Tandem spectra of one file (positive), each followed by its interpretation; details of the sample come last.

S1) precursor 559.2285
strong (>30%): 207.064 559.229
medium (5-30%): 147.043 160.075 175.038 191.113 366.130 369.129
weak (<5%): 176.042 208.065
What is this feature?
C28H35N2O10+; most likely C28H34N2O10 as [M+H]+. No structure assigned. RT = 141 s.
Peaks: 147.043 = C9H7O2+; 160.075 = C10H10NO+; 175.038 = C10H7O3+; 207.064 = C11H11O4+; 366.130 = C21H20NO5+; 559.229 = C28H35N2O10+ (precursor)
Possible structures for C28H34N2O10 [M+H]+ (probability): CNCCc1c[nH]c2ccc(OC3OC(COC(=O)C=Cc4cc(OC)c(O)c(OC)c4)C(O)C(O)C3O)cc12 (in silico), p=16%; something else, p=84%

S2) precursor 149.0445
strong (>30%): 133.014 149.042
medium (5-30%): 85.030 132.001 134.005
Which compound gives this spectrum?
Ion formula probably C4H6N4NaO+. A better scan would help confirm this. Some main peaks are unassigned, so the spectrum may be mixed. RT = 143 s

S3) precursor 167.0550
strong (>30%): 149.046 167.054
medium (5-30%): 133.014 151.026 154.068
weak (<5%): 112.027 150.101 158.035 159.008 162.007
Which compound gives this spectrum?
Ion formula probably C5H11O6+. A better scan would help confirm this. RT = 144 s

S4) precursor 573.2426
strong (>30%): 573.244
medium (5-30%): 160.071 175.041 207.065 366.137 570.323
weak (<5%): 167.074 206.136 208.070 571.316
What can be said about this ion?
Ion formula probably C29H37N2O10+. A better scan would help confirm this. RT = 144 s.
Peaks: 206.136 = C9H20NO4+; 207.065 = C11H11O4+; 366.137 = C14H24NO10+; 573.244 = C29H37N2O10+ (precursor)

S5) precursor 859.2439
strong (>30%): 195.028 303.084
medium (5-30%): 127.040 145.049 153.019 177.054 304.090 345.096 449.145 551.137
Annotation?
Ion formula probably C37H47O23+. A better scan would help confirm this. RT = 146 s.
Peaks: 127.040 = C6H7O3+; 145.049 = C6H9O4+; 153.019 = C7H5O4+; 177.054 = C10H9O3+; 195.028 = C9H7O5+; 303.084 = C16H15O6+; 345.096 = C18H17O7+; 551.137 = C25H27O14+

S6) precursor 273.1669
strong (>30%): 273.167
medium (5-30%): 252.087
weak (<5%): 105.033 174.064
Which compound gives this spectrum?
Composition C12H26NaO5+; not identified further. This ion alone may not settle the call. RT = 147 s

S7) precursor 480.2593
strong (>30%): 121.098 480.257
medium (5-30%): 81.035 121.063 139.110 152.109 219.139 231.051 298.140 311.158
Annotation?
Composition C25H38NO8+; not identified further. A better scan would help confirm this. RT = 148 s

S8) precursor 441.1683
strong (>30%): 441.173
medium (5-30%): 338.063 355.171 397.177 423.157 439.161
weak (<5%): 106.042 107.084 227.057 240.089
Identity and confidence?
Ion formula probably C19H30NaO10+. A better scan would help confirm this. RT = 155 s

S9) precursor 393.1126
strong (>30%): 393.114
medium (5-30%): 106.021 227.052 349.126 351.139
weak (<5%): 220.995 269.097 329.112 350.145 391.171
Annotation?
Ion formula probably C17H22NaO9+. This ion alone may not settle the call. RT = 155 s

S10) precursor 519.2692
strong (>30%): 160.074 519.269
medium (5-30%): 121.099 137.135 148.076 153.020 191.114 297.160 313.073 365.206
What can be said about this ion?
C27H39N2O8+; most likely C27H38N2O8 as [M+H]+. No structure assigned. A better scan would help confirm this. RT = 156 s.
Peaks: 148.076 = C9H10NO+; 160.074 = C10H10NO+; 297.160 = C18H21N2O2+; 365.206 = C19H29N2O5+; 519.269 = C27H39N2O8+ (precursor)

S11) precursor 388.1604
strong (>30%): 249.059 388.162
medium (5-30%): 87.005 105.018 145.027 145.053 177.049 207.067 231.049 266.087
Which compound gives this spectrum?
Composition C17H26NO9+; not identified further. Class: Organooxygen compounds. A better scan would help confirm this. RT = 157 s.
Peaks: 105.018 = C3H5O4+; 145.027 = C9H5O2+; 231.049 = C9H11O7+; 249.059 = C9H13O8+; 266.087 = C9H16NO8+; 388.162 = C17H26NO9+ (precursor)

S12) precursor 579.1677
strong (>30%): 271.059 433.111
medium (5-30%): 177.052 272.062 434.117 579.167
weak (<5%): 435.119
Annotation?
[M+H]+ of C27H30O14; a weak lead is Isorhoifolin, CC1OC(OCC2OC(Oc3cc(O)c4c(=O)cc(-c5ccc(O)cc5)oc4c3)C(O)C(O)C2O)C(O)C(O)C1O or something close to it. RT = 159 s.
Peaks: 271.059 = C15H11O5+; 433.111 = C21H21O10+; 579.167 = C27H31O14+ (precursor)
Possible structures for C27H30O14 [M+H]+ (probability): Isorhoifolin, CC1OC(OCC2OC(Oc3cc(O)c4c(=O)cc(-c5ccc(O)cc5)oc4c3)C(O)C(O)C2O)C(O)C(O)C1O, p=68%; something else, p=32%

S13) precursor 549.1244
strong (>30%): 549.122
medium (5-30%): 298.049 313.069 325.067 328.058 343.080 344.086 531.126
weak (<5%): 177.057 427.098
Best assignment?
Ion formula probably C25H25O14+. RT = 164 s.
Peaks: 313.069 = C17H13O6+; 325.067 = C18H13O6+; 343.080 = C18H15O7+; 427.098 = C22H19O9+; 549.122 = C25H25O14+ (precursor)

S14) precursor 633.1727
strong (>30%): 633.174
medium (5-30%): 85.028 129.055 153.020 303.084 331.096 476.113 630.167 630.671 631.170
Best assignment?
[M+Na]+ of C28H34O15; probably COc1cc(C2CC(=O)c3c(O)cc(OC4OC(CO)C(O)C(O)C4OC4OC(C)C(O)C(O)C4O)cc3O2)ccc1O or a near isomer. RT = 165 s.
Peaks: 85.028 = C4H5O2+; 129.055 = C6H9O3+
Possible structures for C28H34O15 [M+Na]+ (probability): Hesperidin, COc1ccc(C2CC(=O)c3c(O)cc(OC4OC(COC5OC(C)C(O)C(O)C5O)C(O)C(O)C4O)cc3O2)cc1O, p=30%; Neohesperidin, COc1ccc(C2CC(=O)c3c(O)cc(OC4OC(CO)C(O)C(O)C4OC4OC(C)C(O)C(O)C4O)cc3O2)cc1O, p=9%; Clematin, COc1cc(C2CC(=O)c3c(O)cc(OC4OC(COC5OC(C)C(O)C(O)C5O)C(O)C(O)C4O)cc3O2)ccc1O, p=7%; COc1cc(C2CC(=O)c3c(O)cc(OC4OC(CO)C(O)C(O)C4OC4OC(C)C(O)C(O)C4O)cc3O2)ccc1O, p=5%; COc1ccc(C=CC(=O)c2c(O)cc(OC3OC(CO)C(O)C(O)C3OC3OC(C)C(O)C(O)C3O)cc2O)cc1O, p=4%; something else, p=45%

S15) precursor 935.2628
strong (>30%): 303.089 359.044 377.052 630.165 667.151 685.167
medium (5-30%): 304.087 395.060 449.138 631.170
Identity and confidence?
Ion formula probably C39H51O26+. RT = 166 s.
Peaks: 303.089 = C9H19O11+; 359.044 = C10H15O14+; 395.060 = C17H15O11+; 449.138 = C29H21O5+; 685.167 = C22H37O24+

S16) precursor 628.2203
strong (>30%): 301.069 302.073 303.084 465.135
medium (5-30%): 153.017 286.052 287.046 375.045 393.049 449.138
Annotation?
Ion formula probably C28H38NO15+. RT = 168 s.
Peaks: 153.017 = C7H5O4+; 301.069 = C16H13O6+; 302.073 = C8H16NO11+; 303.084 = C16H15O6+; 449.138 = C22H25O10+; 465.135 = C22H25O11+

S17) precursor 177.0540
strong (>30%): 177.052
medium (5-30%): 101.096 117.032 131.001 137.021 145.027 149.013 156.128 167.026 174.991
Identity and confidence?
Ion formula probably C10H9O3+. Possibly formed in the source. RT = 174 s

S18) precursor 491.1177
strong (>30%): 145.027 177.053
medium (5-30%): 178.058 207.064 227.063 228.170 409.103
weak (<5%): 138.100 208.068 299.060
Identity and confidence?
Ion formula probably C23H23O12+. A better scan would help confirm this. RT = 174 s.
Peaks: 145.027 = C9H5O2+; 177.053 = C10H9O3+; 207.064 = C11H11O4+; 299.060 = C9H15O11+

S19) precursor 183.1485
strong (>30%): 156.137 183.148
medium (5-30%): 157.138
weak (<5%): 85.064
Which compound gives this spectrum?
C10H19N2O+; most likely C10H18N2O as [M+H]+. No structure assigned. A better scan would help confirm this. RT = 175 s.
Peaks: 156.137 = C9H18NO+ loss of HCN; 183.148 = C10H19N2O+ (precursor)

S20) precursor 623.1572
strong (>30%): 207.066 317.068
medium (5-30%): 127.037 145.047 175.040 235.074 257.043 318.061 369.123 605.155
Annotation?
Ion formula probably C28H31O16+. Class: Flavonoids. RT = 179 s.
Peaks: 127.037 = C6H7O3+; 145.047 = C6H9O4+; 207.066 = C11H11O4+; 235.074 = C16H11O2+; 257.043 = C14H9O5+; 317.068 = C9H17O12+

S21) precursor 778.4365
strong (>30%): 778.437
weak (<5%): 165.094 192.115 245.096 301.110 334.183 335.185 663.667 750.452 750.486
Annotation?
Ion formula probably C32H69NNaO18+. This ion alone may not settle the call. RT = 180 s.
Peaks: 245.096 = C18H13O+; 301.110 = C10H21O10+; 778.437 = C32H69NNaO18+ (precursor)

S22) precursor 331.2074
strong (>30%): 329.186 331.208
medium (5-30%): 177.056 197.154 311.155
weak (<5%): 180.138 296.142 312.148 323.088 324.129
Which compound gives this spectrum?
Ion formula probably C15H32NaO6+. This ion alone may not settle the call. RT = 185 s

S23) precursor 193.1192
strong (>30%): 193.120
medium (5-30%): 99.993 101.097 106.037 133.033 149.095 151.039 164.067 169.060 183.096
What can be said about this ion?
Composition C10H18NaO2+; not identified further. This ion alone may not settle the call. RT = 193 s

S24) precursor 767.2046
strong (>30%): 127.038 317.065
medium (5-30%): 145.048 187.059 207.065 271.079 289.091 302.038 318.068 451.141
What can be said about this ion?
C34H39O20+; most likely C34H38O20 as [M+H]+. No structure assigned. RT = 198 s.
Peaks: 127.038 = C6H7O3+; 145.048 = C6H9O4+; 187.059 = C8H11O5+; 207.065 = C11H11O4+; 271.079 = C12H15O7+; 289.091 = C12H17O8+; 317.065 = C16H13O7+
Possible structures for C34H38O20 [M+H]+ (probability): COc1cc(-c2oc3cc(O)cc(O)c3c(=O)c2OC2OC(COC(=O)CC(C)(O)CC(=O)O)C(O)C(O)C2OC2OC(C)C(=O)C(O)C2O)ccc1O (in silico), p=11%; something else, p=89%

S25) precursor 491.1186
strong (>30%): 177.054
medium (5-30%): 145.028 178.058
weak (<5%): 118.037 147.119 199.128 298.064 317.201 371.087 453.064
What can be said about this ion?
Ion formula probably C23H23O12+. A better scan would help confirm this. RT = 198 s.
Peaks: 145.028 = C9H5O2+; 177.054 = C10H9O3+

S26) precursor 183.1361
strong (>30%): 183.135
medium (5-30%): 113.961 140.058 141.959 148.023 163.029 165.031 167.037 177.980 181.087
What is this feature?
Ion formula probably C9H20NaO2+. This ion alone may not settle the call. RT = 200 s

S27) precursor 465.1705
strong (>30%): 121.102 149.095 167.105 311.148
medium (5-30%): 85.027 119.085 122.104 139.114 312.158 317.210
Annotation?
Ion formula probably C23H29O10+. A better scan would help confirm this. RT = 200 s.
Peaks: 85.027 = C4H5O2+; 119.085 = C9H11+; 121.102 = C9H13+; 149.095 = C10H13O+; 167.105 = C10H15O2+; 311.148 = C16H23O6+

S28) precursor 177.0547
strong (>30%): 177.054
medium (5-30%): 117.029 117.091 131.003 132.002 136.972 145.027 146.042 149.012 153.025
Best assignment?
Ion formula probably C10H9O3+. RT = 201 s

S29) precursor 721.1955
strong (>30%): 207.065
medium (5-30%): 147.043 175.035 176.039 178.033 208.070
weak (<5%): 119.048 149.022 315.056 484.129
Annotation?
Ion formula probably C33H37O18+. RT = 213 s.
Peaks: 119.048 = C8H7O+; 147.043 = C9H7O2+; 149.022 = C8H5O3+; 207.065 = C11H11O4+; 315.056 = C9H15O12+

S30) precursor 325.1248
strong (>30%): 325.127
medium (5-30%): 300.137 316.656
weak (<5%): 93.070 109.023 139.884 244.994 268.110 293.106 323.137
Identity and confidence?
By mass alone: 93.070 C7H9+. RT = 215 s

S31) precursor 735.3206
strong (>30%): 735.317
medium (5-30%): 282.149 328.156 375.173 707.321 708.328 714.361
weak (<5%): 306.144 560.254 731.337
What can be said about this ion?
[M+Na]+ of C37H44N8O7; a weak lead is Citrusin II, CC1NC(=O)C2CCCN2C(=O)CNC(=O)CNC(=O)C(Cc2c[nH]c3ccccc23)NC(=O)C(Cc2ccccc2)NC(=O)C2CCCN2C1=O or something close to it. A better scan would help confirm this. RT = 237 s.
Peaks: 707.321 = C36H44N8NaO6+ loss of CO; 735.317 = C37H44N8NaO7+ (precursor)

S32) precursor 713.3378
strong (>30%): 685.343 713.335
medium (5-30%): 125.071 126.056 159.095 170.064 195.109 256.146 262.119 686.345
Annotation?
C37H45N8O7+; most likely C37H44N8O7 as [M+H]+. No structure assigned. A better scan would help confirm this. RT = 237 s.
Peaks: 125.071 = C6H9N2O+; 685.343 = C36H45N8O6+ loss of CO; 713.335 = C37H45N8O7+ (precursor)
Possible structures for C37H44N8O7 [M+H]+ (probability): CC1NC(=O)CNC(=O)CNC(=O)C(Cc2ccccc2)NC(=O)C(Cc2c[nH]c3ccccc23)NC(=O)C2CCCN2C(=O)C2CCCN2C1=O (in silico), p=19%; something else, p=81%

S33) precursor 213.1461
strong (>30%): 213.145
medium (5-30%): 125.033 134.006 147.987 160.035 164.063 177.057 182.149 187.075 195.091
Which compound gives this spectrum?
Ion formula probably C10H22NaO3+. This ion alone may not settle the call. RT = 238 s

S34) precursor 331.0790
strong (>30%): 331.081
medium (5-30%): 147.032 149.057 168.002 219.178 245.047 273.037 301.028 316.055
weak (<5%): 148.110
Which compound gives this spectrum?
Ion formula probably C17H15O7+. RT = 253 s

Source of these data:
Sample origin: Citrus sinensis
MS platform: maXis 4G
Material: leaf
Extract: ethanol (100%)
Data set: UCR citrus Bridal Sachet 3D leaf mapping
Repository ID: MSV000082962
